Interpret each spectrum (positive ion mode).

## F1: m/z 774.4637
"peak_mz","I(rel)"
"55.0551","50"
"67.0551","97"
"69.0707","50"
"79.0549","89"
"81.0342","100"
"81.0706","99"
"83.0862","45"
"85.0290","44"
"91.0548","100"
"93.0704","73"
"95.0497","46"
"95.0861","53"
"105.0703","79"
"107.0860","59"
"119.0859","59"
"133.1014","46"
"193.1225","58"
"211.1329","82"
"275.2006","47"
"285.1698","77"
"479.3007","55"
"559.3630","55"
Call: Ion C39H68NO14+, likely [M+NH4]+ of C39H64O14; structure open. Energy setting: 27.5.
Peak assignments: 479.3007: C27H43O7+ | 285.1698: C15H25O5+ | 275.2006: C18H27O2+ | 211.1329: C12H19O3+ | 193.1225: C12H17O2+ | 133.1014: C10H13+ | 119.0859: C9H11+ | 107.0860: C8H11+ | 105.0703: C8H9+ | 95.0861: C7H11+ | 95.0497: C6H7O+ | 93.0704: C7H9+ | 91.0548: C7H7+ | 85.0290: C4H5O2+ | 83.0862: C6H11+ | 81.0706: C6H9+ | 81.0342: C5H5O+ | 79.0549: C6H7+ | 69.0707: C5H9+ | 67.0551: C5H7+ | 55.0551: C4H7+

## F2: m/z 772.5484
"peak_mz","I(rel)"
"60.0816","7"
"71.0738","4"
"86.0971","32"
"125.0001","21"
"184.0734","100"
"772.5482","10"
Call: Probably PC 34:3;O, C42H78NO9P, as [M+H]+. Energy setting: 27.5.
Peak assignments: 772.5482: precursor | 184.0734: C5H15NO4P+ | 125.0001: C2H6O4P+ | 86.0971: C5H12N+ | 60.0816: C3H10N+

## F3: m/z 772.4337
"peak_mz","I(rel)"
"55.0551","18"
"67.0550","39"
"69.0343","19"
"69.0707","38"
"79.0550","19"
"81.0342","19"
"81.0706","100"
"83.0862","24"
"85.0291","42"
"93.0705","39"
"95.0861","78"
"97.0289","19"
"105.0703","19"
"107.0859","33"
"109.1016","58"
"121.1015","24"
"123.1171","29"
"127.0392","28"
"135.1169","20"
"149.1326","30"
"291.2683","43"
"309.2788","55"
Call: Small ions: 149.1326 C11H17+, 135.1169 C10H15+, 127.0392 C6H7O3+, 123.1171 C9H15+, 121.1015 C9H13+, 109.1016 C8H13+, 107.0859 C8H11+, 105.0703 C8H9+, 97.0289 C5H5O2+, 95.0861 C7H11+, 93.0705 C7H9+, 85.0291 C4H5O2+, 83.0862 C6H11+, 81.0706 C6H9+, 81.0342 C5H5O+, 79.0550 C6H7+. No formula scored well. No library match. Energy setting: 27.5.

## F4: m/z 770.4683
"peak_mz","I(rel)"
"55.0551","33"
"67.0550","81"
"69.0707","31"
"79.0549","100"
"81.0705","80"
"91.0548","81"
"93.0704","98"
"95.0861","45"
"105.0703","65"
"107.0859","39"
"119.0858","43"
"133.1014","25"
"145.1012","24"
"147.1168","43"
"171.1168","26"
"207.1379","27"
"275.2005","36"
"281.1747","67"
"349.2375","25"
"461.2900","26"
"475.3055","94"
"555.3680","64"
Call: Small ions: 171.1168 C13H15+, 147.1168 C11H15+, 145.1012 C11H13+, 133.1014 C10H13+, 119.0858 C9H11+, 107.0859 C8H11+, 105.0703 C8H9+, 95.0861 C7H11+, 93.0704 C7H9+, 91.0548 C7H7+, 81.0705 C6H9+, 79.0549 C6H7+. Often a marker: 91.0548 (benzyl or tropylium); isomers are possible. No formula scored well. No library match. Energy setting: 27.5.

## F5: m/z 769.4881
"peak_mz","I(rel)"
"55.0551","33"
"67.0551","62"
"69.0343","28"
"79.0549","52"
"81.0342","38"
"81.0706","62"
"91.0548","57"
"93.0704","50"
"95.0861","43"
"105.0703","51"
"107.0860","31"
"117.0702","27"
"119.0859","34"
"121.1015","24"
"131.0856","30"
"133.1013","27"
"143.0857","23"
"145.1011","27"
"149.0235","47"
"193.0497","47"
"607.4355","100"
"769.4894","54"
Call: Mass differences fit C6H10O5 to 607.4355. Small ions: 143.0857 C11H11+, 133.1013 C10H13+, 131.0856 C10H11+, 121.1015 C9H13+, 119.0859 C9H11+, 117.0702 C9H9+, 107.0860 C8H11+, 105.0703 C8H9+, 95.0861 C7H11+, 93.0704 C7H9+, 91.0548 C7H7+, 81.0706 C6H9+, 81.0342 C5H5O+, 79.0549 C6H7+. Often a marker: 91.0548 (benzyl or tropylium); isomers are possible. No formula scored well. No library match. Energy setting: 27.5.

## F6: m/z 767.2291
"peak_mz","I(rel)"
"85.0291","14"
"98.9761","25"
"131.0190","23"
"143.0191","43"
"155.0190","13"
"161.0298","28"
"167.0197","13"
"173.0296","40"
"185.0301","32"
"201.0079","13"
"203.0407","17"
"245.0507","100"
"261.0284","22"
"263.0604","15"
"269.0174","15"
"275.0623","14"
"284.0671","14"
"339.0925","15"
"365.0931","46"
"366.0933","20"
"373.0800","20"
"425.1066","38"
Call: Small ions: 85.0291 C4H5O2+. No formula scored well. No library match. Energy setting: 27.5.

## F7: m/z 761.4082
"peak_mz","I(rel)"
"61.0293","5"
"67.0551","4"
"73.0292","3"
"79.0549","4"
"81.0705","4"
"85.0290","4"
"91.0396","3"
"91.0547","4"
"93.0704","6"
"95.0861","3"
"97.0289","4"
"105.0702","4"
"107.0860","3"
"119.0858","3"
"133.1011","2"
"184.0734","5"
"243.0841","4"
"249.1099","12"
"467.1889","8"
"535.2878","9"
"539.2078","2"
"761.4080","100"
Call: Small ions: 133.1011 C10H13+, 119.0858 C9H11+, 107.0860 C8H11+, 105.0702 C8H9+, 97.0289 C5H5O2+, 95.0861 C7H11+, 93.0704 C7H9+, 91.0547 C7H7+, 91.0396 C3H7O3+, 85.0290 C4H5O2+, 81.0705 C6H9+, 79.0549 C6H7+, 73.0292 C3H5O2+. Often a marker: 91.0547 (benzyl or tropylium); isomers are possible. No formula scored well. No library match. Energy setting: 27.5.

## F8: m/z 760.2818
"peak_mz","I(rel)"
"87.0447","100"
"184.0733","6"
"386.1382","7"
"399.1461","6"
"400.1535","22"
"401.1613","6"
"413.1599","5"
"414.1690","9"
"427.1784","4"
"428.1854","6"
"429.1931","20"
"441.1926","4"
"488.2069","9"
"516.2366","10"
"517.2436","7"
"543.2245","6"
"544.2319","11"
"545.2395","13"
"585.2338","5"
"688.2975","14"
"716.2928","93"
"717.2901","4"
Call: Mass differences fit CO2 to 716.2928. Small ions: 87.0447 C4H7O2+. No formula scored well. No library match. Energy setting: 27.5.

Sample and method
Study organism: Boehmeria nivea
Mass spectrometer: Q Exactive
Project: Reference metabolome of Boehmeria nivea, several tissues, redundant spectra removed
